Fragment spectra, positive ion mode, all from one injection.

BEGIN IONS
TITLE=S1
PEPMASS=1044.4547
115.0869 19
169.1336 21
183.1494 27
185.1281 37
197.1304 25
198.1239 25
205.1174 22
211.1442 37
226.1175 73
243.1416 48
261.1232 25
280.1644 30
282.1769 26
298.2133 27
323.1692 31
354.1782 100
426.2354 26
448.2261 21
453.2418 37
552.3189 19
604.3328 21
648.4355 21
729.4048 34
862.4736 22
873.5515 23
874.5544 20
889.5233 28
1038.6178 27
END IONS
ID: Small ions: 169.1336 C9H17N2O+, 115.0869 C5H11N2O+. It comes off at 4.7 min.

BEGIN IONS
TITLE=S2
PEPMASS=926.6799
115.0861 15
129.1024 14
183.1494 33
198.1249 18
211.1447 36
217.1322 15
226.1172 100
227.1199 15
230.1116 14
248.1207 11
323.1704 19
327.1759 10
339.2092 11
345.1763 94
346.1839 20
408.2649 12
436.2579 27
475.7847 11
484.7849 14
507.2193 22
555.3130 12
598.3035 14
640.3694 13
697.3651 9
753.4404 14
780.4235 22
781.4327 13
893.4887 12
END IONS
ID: Small ions: 129.1024 C6H13N2O+, 115.0861 C5H11N2O+. It comes off at 4.9 min.

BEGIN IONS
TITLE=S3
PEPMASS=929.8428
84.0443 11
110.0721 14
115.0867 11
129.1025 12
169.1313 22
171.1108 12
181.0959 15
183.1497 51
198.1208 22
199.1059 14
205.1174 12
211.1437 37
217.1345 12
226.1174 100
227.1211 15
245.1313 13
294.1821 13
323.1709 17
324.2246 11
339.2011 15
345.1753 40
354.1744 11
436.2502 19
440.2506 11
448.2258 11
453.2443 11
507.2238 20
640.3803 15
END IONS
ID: Small ions: 129.1025 C6H13N2O+, 115.0867 C5H11N2O+, 84.0443 C4H6NO+. It comes off at 5.0 min.

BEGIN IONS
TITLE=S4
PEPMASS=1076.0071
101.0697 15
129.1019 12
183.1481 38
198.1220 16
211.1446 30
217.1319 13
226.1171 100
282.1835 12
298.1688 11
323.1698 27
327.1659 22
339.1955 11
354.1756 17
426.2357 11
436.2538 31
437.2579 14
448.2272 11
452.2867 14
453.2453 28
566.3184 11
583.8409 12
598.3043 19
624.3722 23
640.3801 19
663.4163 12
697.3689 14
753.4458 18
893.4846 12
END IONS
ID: Small ions: 129.1019 C6H13N2O+, 101.0697 C4H9N2O+. It comes off at 5.0 min.

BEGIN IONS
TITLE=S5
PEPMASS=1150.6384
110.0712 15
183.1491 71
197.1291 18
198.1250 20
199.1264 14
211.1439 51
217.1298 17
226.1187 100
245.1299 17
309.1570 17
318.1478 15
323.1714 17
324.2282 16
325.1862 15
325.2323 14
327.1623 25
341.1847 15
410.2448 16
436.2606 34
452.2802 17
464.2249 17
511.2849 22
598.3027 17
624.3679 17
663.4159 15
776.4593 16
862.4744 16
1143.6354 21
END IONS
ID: No confident match or formula. It comes off at 5.0 min.

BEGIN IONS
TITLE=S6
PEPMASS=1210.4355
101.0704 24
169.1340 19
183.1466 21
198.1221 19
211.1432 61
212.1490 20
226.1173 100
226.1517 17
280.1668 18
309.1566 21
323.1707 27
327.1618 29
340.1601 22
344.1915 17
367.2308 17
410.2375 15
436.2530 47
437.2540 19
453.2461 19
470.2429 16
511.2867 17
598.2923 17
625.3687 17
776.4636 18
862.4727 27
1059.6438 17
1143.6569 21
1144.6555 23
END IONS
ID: Small ions: 101.0704 C4H9N2O+. It comes off at 5.1 min.

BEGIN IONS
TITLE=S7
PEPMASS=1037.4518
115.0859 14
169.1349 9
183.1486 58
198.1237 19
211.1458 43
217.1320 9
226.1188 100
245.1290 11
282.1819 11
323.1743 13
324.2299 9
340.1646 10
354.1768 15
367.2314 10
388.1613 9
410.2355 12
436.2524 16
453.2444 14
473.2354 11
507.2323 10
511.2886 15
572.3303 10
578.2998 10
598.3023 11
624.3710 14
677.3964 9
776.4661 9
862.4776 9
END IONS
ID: Small ions: 115.0859 C5H11N2O+. It comes off at 5.1 min.

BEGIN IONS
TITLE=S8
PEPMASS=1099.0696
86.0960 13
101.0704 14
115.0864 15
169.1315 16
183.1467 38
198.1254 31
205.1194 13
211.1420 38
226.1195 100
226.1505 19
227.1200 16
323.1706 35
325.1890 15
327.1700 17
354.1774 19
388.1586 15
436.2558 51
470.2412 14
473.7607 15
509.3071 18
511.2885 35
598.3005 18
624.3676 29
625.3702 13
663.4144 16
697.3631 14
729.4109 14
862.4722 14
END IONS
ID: Small ions: 115.0864 C5H11N2O+, 101.0704 C4H9N2O+, 86.0960 C5H12N+. It comes off at 5.1 min.

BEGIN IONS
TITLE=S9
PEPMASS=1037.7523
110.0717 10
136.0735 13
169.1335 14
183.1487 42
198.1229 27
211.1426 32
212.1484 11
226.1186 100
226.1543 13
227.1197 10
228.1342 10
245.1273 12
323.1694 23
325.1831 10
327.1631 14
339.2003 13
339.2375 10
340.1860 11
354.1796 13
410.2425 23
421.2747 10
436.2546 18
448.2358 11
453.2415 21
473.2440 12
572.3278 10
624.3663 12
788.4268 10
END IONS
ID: Small ions: 169.1335 C9H17N2O+. It comes off at 5.1 min.

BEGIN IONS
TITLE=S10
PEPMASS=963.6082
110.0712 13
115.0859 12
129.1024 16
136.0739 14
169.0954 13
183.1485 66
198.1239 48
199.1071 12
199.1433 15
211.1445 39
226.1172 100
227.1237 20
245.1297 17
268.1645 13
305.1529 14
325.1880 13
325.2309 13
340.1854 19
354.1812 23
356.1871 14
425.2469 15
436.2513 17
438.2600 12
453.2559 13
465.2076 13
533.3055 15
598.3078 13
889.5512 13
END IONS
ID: Small ions: 129.1024 C6H13N2O+, 115.0859 C5H11N2O+. It comes off at 5.2 min.

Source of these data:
Source: Homo sapiens
Mass spectrometer: maXis
Material: breast milk
Extract: methanol-water (4:1)
Method: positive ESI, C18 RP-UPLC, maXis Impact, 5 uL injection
Clinical group: healthy
Keywords: breast milk, GNPS, SEED CMI
